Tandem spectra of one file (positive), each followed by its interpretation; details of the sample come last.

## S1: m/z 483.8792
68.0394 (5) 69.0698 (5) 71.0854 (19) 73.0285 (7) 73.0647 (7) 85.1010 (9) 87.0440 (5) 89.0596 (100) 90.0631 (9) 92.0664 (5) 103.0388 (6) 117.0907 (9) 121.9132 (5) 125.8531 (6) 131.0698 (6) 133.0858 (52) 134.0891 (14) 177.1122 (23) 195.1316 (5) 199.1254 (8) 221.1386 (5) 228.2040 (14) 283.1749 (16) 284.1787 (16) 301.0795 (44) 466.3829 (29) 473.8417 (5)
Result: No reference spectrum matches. No confident formula. Low-mass fragments fit 131.0698 C6H11O3+, 117.0907 C6H13O2+, 103.0388 C4H7O3+, 89.0596 C4H9O2+, 87.0440 C4H7O2+, 85.1010 C6H13+, 73.0647 C4H9O+, 73.0285 C3H5O2+, 71.0854 C5H11+, 69.0698 C5H9+. Commonly read as 89.0596 (polyethylene glycol unit), though other structures fit. The spectrum may be mixed. tR 4.4 min. Collision energy 35.

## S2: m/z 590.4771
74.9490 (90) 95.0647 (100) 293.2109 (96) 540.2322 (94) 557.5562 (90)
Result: Tentative composition C36H64NO5+. A better scan would help confirm this. tR 4.4 min. Collision energy 35.

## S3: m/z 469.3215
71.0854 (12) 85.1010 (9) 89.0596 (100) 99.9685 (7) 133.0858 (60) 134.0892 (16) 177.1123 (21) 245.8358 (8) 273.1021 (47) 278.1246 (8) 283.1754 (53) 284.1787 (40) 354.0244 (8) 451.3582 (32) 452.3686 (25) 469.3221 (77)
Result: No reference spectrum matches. No confident formula. Low-mass fragments fit 89.0596 C4H9O2+, 85.1010 C6H13+, 71.0854 C5H11+. Commonly read as 89.0596 (polyethylene glycol unit), though other structures fit. The spectrum may be mixed. tR 4.4 min. Collision energy 35.

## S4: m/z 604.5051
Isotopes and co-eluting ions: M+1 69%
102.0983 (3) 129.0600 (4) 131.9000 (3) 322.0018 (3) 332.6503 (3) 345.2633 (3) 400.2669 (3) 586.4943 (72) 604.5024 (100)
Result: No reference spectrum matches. Ranked ion formulas (unconfirmed): C36H66N3O4+ (score 0.30, explains 50%). Losses from the precursor: H2O to 586.4943. tR 4.4 min. Collision energy 35.

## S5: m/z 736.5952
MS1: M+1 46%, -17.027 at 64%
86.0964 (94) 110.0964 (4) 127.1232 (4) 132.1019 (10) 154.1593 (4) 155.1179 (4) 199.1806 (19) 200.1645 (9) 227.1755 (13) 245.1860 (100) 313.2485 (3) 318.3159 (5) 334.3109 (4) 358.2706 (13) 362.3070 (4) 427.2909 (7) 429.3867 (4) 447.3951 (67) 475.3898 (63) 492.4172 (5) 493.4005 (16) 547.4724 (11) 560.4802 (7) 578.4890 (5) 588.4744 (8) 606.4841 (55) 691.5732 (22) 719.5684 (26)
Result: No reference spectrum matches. No confident formula. Losses from the precursor: NH3 to 719.5684, CH3NO to 691.5732. Low-mass fragments fit 132.1019 C6H14NO2+, 86.0964 C5H12N+. Commonly read as 86.0964 (leucine or isoleucine immonium), though other structures fit. tR 4.4 min. Collision energy 35.

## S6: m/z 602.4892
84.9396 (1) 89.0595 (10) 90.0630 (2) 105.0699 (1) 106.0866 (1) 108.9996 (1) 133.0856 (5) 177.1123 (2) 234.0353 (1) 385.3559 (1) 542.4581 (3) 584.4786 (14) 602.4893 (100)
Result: C36H64N3O4+; most likely C36H63N3O4 as [M+H]+. No structure assigned. Confidence 0.90. The spectrum may be mixed. tR 4.4 min. Collision energy 35.
Fragment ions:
- 602.4893 C36H64N3O4+ precursor
- 584.4786 C36H62N3O3+ (loss of H2O)
- 542.4581 C35H60NO3+ (loss of CH4N2O)
- 106.0866 C4H12NO2+
- 105.0699 C8H9+

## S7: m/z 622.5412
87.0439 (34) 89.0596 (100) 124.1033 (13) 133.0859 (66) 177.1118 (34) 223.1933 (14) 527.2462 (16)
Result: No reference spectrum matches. No confident formula. Low-mass fragments fit 89.0596 C4H9O2+, 87.0439 C4H7O2+. Commonly read as 89.0596 (polyethylene glycol unit), though other structures fit. The spectrum may be mixed. tR 4.4 min. Collision energy 35.

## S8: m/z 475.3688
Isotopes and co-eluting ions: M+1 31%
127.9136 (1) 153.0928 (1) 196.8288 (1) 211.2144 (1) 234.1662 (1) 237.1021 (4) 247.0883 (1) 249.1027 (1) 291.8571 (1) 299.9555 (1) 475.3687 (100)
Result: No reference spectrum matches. Ranked ion formulas (unconfirmed): C32H47N2O+ (score 0.27, explains 29%). tR 4.4 min. Collision energy 35.

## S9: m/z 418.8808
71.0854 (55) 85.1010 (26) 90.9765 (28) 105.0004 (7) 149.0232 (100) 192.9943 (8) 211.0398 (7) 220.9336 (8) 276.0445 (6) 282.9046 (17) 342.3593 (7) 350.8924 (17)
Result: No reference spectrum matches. No confident formula. Low-mass fragments fit 85.1010 C6H13+, 71.0854 C5H11+. The spectrum may be mixed. tR 4.4 min. Collision energy 35.

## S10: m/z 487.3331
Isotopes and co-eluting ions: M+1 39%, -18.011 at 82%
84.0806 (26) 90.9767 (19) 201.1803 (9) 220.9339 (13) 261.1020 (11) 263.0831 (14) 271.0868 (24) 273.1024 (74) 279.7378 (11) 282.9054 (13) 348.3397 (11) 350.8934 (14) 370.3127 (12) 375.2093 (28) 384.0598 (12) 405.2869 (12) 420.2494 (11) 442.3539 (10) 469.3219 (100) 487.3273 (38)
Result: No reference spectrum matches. No confident formula. Losses from the precursor: H2O to 469.3219. Low-mass fragments fit 84.0806 C5H10N+. Commonly read as 84.0806 (lysine or pipecolate immonium), though other structures fit. tR 4.4 min. Collision energy 35.

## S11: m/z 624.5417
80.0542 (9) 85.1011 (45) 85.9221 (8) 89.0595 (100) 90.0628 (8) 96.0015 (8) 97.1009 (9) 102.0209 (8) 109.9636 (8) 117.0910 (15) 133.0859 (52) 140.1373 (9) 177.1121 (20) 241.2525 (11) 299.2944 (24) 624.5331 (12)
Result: C34H74NO8+; most likely C34H70O8 as [M+NH4]+. No structure assigned. Likely class: Organooxygen compounds. Confidence 0.88. The spectrum may be mixed. tR 4.4 min. Collision energy 35.
Fragment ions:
- 299.2944 C19H39O2+
- 241.2525 C16H33O+
- 117.0910 C6H13O2+
- 97.1009 C7H13+
- 85.1011 C6H13+

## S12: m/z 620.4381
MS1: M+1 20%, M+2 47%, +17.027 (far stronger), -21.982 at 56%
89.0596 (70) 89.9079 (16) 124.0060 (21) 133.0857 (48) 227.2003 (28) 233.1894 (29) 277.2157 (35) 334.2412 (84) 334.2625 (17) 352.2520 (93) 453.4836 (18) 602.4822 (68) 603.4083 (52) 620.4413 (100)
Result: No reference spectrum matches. No confident formula. Low-mass fragments fit 89.0596 C4H9O2+. Commonly read as 89.0596 (polyethylene glycol unit), though other structures fit. tR 4.4 min. Collision energy 35.

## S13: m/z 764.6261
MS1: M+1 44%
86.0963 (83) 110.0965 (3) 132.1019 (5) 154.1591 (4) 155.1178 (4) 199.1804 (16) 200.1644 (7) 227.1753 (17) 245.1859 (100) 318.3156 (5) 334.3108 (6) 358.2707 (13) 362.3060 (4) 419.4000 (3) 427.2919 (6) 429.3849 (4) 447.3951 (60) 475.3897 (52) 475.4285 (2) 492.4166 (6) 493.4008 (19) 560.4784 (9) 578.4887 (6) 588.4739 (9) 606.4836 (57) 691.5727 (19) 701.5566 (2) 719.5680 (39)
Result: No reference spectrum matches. No confident formula. Losses from the precursor: C2H7N to 719.5680. Low-mass fragments fit 132.1019 C6H14NO2+, 86.0963 C5H12N+. Commonly read as 86.0963 (leucine or isoleucine immonium), though other structures fit. tR 4.4 min. Collision energy 35.

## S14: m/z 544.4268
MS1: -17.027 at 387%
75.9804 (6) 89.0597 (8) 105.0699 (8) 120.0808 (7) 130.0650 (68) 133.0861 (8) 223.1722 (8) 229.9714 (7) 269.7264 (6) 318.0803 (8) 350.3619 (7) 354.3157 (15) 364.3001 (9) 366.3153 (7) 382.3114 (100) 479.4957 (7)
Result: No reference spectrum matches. Ranked ion formulas (unconfirmed): C36H54N3O+ (score 0.27, explains 58%). Low-mass fragments fit 130.0650 C9H8N+, 120.0808 C8H10N+, 105.0699 C8H9+, 89.0597 C4H9O2+. Commonly read as 130.0650 (indole methylene), though other structures fit. tR 4.4 min. Collision energy 35.

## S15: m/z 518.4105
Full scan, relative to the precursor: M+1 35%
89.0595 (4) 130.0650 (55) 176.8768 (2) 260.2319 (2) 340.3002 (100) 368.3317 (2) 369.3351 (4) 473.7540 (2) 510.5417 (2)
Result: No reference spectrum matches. Ranked ion formulas (unconfirmed): C34H52N3O+ (score 0.25, explains 66%). Low-mass fragments fit 130.0650 C9H8N+. Commonly read as 130.0650 (indole methylene), though other structures fit. tR 4.4 min. Collision energy 35.

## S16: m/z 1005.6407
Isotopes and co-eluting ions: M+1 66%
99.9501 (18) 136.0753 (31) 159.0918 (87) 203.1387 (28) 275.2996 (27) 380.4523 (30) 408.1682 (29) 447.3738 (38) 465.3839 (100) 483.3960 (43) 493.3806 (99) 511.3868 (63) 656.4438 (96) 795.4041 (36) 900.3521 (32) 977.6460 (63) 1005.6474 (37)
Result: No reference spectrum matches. No confident formula. Losses from the precursor: CO to 977.6460. Low-mass fragments fit 159.0918 C10H11N2+, 136.0753 C8H10NO+. Commonly read as 159.0918 (tryptophan immonium), 136.0753 (tyrosine immonium), though other structures fit. tR 4.4 min. Collision energy 35.

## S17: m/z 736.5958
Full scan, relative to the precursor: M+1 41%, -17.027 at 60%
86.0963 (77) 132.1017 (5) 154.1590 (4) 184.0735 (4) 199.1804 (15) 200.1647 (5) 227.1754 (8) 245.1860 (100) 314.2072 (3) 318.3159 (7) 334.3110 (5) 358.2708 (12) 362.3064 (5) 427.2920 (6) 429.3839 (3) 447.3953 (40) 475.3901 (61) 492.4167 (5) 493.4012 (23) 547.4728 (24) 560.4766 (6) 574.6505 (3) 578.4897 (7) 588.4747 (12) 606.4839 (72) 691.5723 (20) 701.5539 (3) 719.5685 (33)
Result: Tentative composition C39H83N3O7P+. This ion alone may not settle the call. Confidence 0.72. tR 4.4 min. Collision energy 35.
Fragment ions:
- 719.5685 C39H80N2O7P+ (loss of NH3)
- 691.5723 C38H80N2O6P+ (loss of CH3NO)
- 606.4839 C33H69NO6P+
- 588.4747 C33H67NO5P+
- 578.4897 C32H69NO5P+
- 493.4012 C27H58O5P+
- 492.4167 C27H59NO4P+
- 475.3901 C27H56O4P+
- 447.3953 C26H56O3P+
- 427.2920 C19H44N2O6P+
- 362.3064 C23H40NO2+
- 358.2708 C18H36N3O4+
- 334.3110 C22H40NO+
- 318.3159 C22H40N+
- 245.1860 C12H25N2O3+
- 227.1754 C12H23N2O2+
- 200.1647 C11H22NO2+
- 199.1804 C11H23N2O+
- 132.1017 C6H14NO2+
- 86.0963 C5H12N+

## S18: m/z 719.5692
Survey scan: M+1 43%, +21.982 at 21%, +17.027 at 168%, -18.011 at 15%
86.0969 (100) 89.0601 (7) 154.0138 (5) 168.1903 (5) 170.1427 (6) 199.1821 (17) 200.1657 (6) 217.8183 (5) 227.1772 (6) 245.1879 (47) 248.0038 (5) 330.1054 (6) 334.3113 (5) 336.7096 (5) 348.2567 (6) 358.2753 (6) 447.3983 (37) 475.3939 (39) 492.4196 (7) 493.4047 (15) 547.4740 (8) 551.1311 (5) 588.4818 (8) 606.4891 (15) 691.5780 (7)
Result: Tentative composition C39H80N2O7P+. A better scan would help confirm this. tR 4.4 min. Collision energy 35.

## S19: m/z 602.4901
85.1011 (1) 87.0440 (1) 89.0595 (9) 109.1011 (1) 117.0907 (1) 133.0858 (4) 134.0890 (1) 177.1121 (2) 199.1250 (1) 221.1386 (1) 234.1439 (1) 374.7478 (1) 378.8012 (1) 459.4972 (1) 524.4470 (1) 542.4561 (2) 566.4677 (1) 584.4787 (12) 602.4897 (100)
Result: C36H64N3O4+; most likely C36H63N3O4 as [M+H]+. No structure assigned. A better scan would help confirm this. Confidence 0.85. The spectrum may be mixed. tR 4.4 min. Collision energy 35.
Fragment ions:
- 602.4897 C36H64N3O4+ precursor
- 584.4787 C36H62N3O3+ (loss of H2O)
- 566.4677 C36H60N3O2+ (loss of 2 H2O)
- 542.4561 C35H60NO3+ (loss of CH4N2O)
- 524.4470 C35H58NO2+ (loss of CH6N2O2)
- 234.1439 C9H20N3O4+
- 117.0907 C6H13O2+
- 109.1011 C8H13+
- 87.0440 C4H7O2+
- 85.1011 C6H13+

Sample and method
Organism: Homo sapiens
Instrument: Obitrap ID-X Tribrid
Material: tibial bone
Decomposition stage: Skeletonised
Method: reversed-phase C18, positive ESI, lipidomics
Clinical group: deceased body donor
Time: 834 days post-mortem
Title: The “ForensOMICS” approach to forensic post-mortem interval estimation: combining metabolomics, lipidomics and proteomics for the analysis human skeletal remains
